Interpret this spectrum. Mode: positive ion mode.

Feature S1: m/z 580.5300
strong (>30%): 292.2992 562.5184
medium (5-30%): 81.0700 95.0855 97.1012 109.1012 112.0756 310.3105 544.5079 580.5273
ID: Tentatively the lipid Cer 36:2;O3 (C36H69NO4, [M+H]+). (p = 0.65). Observed at 11.8 min.

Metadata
MS platform: Q Exactive
Method: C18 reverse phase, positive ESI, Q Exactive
Run type: blank
Study: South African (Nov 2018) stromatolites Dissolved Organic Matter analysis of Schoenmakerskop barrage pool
